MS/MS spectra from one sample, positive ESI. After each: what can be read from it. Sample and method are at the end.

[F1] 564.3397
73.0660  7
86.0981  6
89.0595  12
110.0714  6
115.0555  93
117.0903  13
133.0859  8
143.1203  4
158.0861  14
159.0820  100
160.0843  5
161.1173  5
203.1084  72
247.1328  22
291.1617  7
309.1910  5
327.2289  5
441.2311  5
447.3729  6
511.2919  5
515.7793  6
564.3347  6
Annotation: Small ions: 133.0859 C6H13O3+, 89.0595 C4H9O2+.

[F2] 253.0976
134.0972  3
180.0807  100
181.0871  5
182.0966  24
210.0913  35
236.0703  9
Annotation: Tentatively Oxcarbazepine, NC(=O)N1c2ccccc2CC(=O)c2ccccc21 (C15H12N2O2, [M+H]+). Likely class: Benzazepines.
Assigned peaks: 180.0807 C13H10N+ (C2H3NO2 lost); 182.0966 C13H12N+ (C2HNO2 lost); 210.0913 C14H12NO+ (HNCO lost); 236.0703 C15H10NO2+ (NH3 lost)
Ranked candidates for C15H12N2O2 [M+H]+: 0.61 Oxcarbazepine, NC(=O)N1c2ccccc2CC(=O)c2ccccc21; 0.19 Carbamazepine-10,11-epoxide, NC(=O)N1c2ccccc2C2OC2c2ccccc21; 0.20 not listed

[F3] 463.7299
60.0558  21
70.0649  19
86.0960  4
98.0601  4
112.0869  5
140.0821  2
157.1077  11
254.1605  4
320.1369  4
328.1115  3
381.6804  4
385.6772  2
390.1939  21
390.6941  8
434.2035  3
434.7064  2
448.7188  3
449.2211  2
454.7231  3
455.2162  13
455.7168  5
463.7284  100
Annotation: Small ions: 157.1077 C6H13N4O+, 112.0869 C5H10N3+, 98.0601 C5H8NO+, 86.0960 C5H12N+, 70.0649 C4H8N+. Possible markers: 86.0960 (leucine or isoleucine immonium), 70.0649 (proline immonium).

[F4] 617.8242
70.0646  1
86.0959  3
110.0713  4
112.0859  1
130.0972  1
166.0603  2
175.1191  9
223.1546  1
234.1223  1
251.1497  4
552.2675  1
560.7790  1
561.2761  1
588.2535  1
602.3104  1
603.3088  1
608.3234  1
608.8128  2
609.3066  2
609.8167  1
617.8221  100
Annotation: Small ions: 130.0972 C5H12N3O+, 86.0959 C5H12N+, 70.0646 C4H8N+. Possible markers: 86.0959 (leucine or isoleucine immonium).

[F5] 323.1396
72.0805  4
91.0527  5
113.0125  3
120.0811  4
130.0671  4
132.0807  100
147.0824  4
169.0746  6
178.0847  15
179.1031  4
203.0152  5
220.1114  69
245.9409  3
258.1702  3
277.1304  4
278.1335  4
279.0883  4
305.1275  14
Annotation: Neutral losses: H2O to 305.1275. Small ions: 132.0807 C9H10N+.

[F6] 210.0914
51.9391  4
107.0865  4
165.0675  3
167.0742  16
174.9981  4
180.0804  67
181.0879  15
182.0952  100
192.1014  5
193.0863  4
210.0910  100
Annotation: Tentative composition C14H12NO+. This spectrum alone may not be enough to confirm it.

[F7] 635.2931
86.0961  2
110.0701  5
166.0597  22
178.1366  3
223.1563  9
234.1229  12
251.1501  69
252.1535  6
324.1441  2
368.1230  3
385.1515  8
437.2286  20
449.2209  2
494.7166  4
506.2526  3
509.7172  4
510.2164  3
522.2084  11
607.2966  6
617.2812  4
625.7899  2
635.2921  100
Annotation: Tentative composition C31H39N8O7+.
Assigned peaks: 223.1563 C13H21NO2+•; 234.1229 C12H16N3O2+; 251.1501 C12H19N4O2+; 368.1230 C19H18N3O5+; 522.2084 C25H28N7O6+; 607.2966 C30H39N8O6+ (CO lost); 617.2812 C31H37N8O6+ (H2O lost); 635.2921 precursor

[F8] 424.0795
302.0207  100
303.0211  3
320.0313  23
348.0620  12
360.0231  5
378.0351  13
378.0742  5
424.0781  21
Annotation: [M+H]+ of C19H18ClNO8; a weak lead is CCOC(=O)c1c(COCC(=O)O)nc(CO)c(C(=O)O)c1-c1ccccc1Cl or something close to it. Likely class: Benzene and substituted derivatives.
Assigned peaks: 302.0207 C15H9ClNO4+; 320.0313 C15H11ClNO5+; 348.0620 C17H15ClNO5+ (C2H4O3 lost); 378.0742 C18H17ClNO6+ (CH2O2 lost); 424.0781 precursor
Ranked candidates for C19H18ClNO8 [M+H]+: 0.27 CCOC(=O)c1c(COCC(=O)O)nc(CO)c(C(=O)O)c1-c1ccccc1Cl; 0.04 CCOC(=O)c1c(COCC(=O)O)nc(C)c(C(=O)O)c1-c1c(O)cccc1Cl (in silico); 0.69 not listed

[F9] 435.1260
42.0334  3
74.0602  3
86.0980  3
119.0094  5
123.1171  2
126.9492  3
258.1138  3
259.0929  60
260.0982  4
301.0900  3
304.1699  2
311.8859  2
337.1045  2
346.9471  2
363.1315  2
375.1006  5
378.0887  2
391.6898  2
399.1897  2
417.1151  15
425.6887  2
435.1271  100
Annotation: Tentative composition C19H24NaO10+.
Assigned peaks: 119.0094 C5H4NaO2+; 123.1171 C9H15+; 259.0929 C13H16NaO4+; 417.1151 C19H22NaO9+ (H2O lost); 435.1271 precursor

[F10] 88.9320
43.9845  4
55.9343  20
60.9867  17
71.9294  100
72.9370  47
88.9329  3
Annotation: Likely inorganic or metal-containing ion.

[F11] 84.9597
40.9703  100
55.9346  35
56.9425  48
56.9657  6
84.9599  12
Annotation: Likely inorganic or metal-containing ion.

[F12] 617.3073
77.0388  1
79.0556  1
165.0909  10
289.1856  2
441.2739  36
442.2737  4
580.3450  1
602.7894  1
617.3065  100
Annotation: Tentatively COc1ccc(CCN(CCCC(C#N)(c2ccc(OC)c(OC)c2)C(C)C)C2OC(C(=O)O)C(O)C(O)C2O)cc1OC (C32H44N2O10, [M+H]+).
Assigned peaks: 165.0909 C10H13O2+; 441.2739 C26H37N2O4+; 442.2737 C30H36NO2+; 617.3065 precursor
Ranked candidates for C32H44N2O10 [M+H]+: 0.62 COc1ccc(CCN(CCCC(C#N)(c2ccc(OC)c(OC)c2)C(C)C)C2OC(C(=O)O)C(O)C(O)C2O)cc1OC; 0.38 not listed

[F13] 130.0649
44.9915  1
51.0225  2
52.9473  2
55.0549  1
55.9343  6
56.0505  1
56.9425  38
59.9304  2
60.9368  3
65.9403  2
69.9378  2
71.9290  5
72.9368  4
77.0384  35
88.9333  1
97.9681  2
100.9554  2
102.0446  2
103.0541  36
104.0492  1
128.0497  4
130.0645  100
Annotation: The ion is C9H8N+.
Assigned peaks: 51.0225 C4H3+ (C5H5N lost); 77.0384 C6H5+ (C3H3N lost); 103.0541 C8H7+ (HCN lost); 130.0645 precursor

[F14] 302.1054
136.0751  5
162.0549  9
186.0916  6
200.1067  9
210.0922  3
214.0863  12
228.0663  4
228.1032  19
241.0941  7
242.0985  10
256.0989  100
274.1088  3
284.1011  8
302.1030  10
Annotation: Candidate ion formulas, none certain: C13H20NO5S+ (68% of fragment height). Neutral losses: CH2O2 to 256.0989.

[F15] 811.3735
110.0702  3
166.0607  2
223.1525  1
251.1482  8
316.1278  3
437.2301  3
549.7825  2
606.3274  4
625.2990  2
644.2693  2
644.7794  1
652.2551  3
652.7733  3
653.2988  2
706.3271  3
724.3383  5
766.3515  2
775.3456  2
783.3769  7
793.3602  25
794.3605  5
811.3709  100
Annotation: Neutral losses: H2O to 793.3602, CO to 783.3769.

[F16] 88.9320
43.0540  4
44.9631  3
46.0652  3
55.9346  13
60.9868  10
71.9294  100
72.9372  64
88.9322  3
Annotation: Likely inorganic or metal-containing ion.

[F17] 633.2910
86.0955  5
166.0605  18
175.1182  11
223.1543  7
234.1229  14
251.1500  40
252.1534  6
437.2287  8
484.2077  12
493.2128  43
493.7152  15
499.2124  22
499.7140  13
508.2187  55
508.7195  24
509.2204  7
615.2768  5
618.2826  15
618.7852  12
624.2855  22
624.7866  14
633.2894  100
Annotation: Small ions: 86.0955 C5H12N+.

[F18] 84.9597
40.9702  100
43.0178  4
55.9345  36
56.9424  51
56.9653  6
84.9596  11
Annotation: Likely inorganic or metal-containing ion.

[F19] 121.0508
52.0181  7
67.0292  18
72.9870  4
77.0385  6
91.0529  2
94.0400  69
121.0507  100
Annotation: [M+H]+ of C5H4N4, probably Purine, c1ncc2nc[nH]c2n1.
Assigned peaks: 52.0181 C3H2N+ (C2H3N3 lost); 67.0292 C3H3N2+ (C2H2N2 lost); 94.0400 C4H4N3+ (HCN lost); 121.0507 precursor
Ranked candidates for C5H4N4 [M+H]+: 0.85 Purine, c1ncc2nc[nH]c2n1; 0.15 not listed

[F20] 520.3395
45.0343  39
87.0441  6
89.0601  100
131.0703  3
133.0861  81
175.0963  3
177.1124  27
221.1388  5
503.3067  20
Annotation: Small ions: 133.0861 C6H13O3+, 89.0601 C4H9O2+, 87.0441 C4H7O2+. Possible markers: 133.0861 (polyethylene glycol unit), 89.0601 (polyethylene glycol unit).

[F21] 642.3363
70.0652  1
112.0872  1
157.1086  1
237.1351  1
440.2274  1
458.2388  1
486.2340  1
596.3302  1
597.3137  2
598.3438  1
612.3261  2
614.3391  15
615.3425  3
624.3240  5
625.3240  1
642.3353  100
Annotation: Neutral losses: H2O to 624.3240, CO to 614.3391, CH2O to 612.3261, CH3NO to 597.3137. Small ions: 70.0652 C4H8N+.

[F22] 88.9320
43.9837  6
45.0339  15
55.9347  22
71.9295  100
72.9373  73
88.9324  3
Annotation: Likely inorganic or metal-containing ion.

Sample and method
Organism: Homo sapiens
Acquired on: 6545 Q-TOF LC/MS
Dose: 30 uL injection
Study: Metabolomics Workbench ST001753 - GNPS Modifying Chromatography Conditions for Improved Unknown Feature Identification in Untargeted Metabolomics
